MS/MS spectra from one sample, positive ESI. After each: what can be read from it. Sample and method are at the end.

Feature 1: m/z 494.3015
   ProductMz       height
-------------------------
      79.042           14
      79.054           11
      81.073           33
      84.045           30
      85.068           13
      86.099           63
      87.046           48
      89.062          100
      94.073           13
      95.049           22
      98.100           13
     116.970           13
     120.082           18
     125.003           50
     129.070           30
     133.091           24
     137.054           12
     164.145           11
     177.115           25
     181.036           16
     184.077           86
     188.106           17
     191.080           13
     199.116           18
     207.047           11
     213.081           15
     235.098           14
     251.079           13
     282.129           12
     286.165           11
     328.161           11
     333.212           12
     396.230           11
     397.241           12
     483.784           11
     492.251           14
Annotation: Fragments with one fitting formula: 129.070 C10H9+, 84.045 C4H6NO+. Commonly read as 84.045 (glutamate or glutamine fragment), though other structures fit. No formula scored well. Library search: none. Eluted at 2.4 min.

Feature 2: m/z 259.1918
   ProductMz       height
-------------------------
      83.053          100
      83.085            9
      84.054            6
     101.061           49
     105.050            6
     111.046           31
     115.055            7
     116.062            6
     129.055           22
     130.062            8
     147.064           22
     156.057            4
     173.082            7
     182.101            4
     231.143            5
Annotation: Fragments with one fitting formula: 129.055 C6H9O3+, 83.085 C6H11+. No formula scored well. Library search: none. Eluted at 3.0 min.

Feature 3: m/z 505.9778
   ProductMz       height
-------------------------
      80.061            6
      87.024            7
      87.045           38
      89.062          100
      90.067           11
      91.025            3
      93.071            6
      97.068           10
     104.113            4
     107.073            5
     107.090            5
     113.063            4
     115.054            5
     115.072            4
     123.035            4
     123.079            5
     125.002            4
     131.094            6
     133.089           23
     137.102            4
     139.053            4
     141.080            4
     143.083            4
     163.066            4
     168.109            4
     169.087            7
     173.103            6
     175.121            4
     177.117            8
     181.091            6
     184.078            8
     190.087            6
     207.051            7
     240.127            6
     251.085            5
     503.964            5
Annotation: Fragments with one fitting formula: 173.103 C6H13N4O2+, 93.071 C7H9+, 87.045 C4H7O2+. No formula scored well. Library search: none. Eluted at 2.4 min.

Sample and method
Organism or sample type: Mus musculus
Acquired on: maXis
Study design: Mice were infected with Trypanosoma cruzi strains and hearts were sampled during acute and chronic infection alongside uninfected age-matched controls. Hearts were divided into sections from base to apex and extracted with aqueous and organic solvents to map metabolite changes in Chagas disease.
Run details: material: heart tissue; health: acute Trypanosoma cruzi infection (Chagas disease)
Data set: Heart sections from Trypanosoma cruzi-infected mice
